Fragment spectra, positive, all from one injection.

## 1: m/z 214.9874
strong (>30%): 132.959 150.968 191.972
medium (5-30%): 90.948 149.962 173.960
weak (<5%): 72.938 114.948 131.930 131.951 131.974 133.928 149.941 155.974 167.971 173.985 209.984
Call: Likely inorganic or metal-containing ion. Confidence 0.80.

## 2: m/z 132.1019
strong (>30%): 86.097 [C5H12N+ (loss of CH2O2)]
medium (5-30%): 88.005 89.002 90.055 [C3H8NO2+ (loss of C3H6)] 90.904 105.070 132.102 [precursor]
weak (<5%): 69.070 [C5H9+ (loss of CH5NO2)] 70.066 72.045 [C3H6NO+ (loss of C3H8O)] 72.081 72.938 86.006 86.060 87.045 87.100 91.055 113.963
Call: [M+H]+ of C6H13NO2; a weak lead is Leucine, CC(C)CC(N)C(=O)O or something close to it. Likely class: Carboxylic acids and derivatives. Confidence 0.68.
Possible structures for C6H13NO2 [M+H]+ (probability): Leucine, CC(C)CC(N)C(=O)O 68%; Isoleucine, CCC(C)C(N)C(=O)O 5%; something else 27%

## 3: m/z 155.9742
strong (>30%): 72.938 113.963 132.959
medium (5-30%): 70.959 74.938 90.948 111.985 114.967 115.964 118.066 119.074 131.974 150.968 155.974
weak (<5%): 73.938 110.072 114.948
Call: Likely inorganic or metal-containing ion. Confidence 0.80.

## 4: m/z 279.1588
strong (>30%): 149.024 [C8H5O3+ (loss of C8H18O)]
medium (5-30%): 57.070 [C4H9+]
weak (<5%): 70.066 84.081 86.097 150.027
Call: [M+H]+ of C16H22O4; a weak lead is Dibutyl phthalate, CCCCOC(=O)c1ccccc1C(=O)OCCCC or something close to it. Likely class: Benzene and substituted derivatives. Confidence 0.68.
Possible structures for C16H22O4 [M+H]+ (probability): Dibutyl phthalate, CCCCOC(=O)c1ccccc1C(=O)OCCCC 68%; Diisobutyl phthalate, CC(C)COC(=O)c1ccccc1C(=O)OCC(C)C 9%; something else 23%

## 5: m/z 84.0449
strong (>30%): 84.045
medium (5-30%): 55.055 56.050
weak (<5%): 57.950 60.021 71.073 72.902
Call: Neutral losses: CO to 56.050. Small ions: 56.050 C3H6N+. Formula: undetermined. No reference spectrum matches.

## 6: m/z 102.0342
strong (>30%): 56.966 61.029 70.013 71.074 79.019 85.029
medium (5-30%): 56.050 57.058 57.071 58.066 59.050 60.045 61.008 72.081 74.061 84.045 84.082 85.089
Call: Formula: undetermined. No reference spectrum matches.

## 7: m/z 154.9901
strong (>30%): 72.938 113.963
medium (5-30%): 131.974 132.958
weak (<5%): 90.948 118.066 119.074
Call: Likely inorganic or metal-containing ion. Confidence 0.80.

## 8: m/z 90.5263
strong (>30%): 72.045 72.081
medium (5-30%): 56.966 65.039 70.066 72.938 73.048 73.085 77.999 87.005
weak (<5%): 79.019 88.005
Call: Formula: undetermined. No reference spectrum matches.

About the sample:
Organism listed for the study: Rattus norvegicus
Mass spectrometer: Thermo Q Exactive HF-X Orbitrap
Method: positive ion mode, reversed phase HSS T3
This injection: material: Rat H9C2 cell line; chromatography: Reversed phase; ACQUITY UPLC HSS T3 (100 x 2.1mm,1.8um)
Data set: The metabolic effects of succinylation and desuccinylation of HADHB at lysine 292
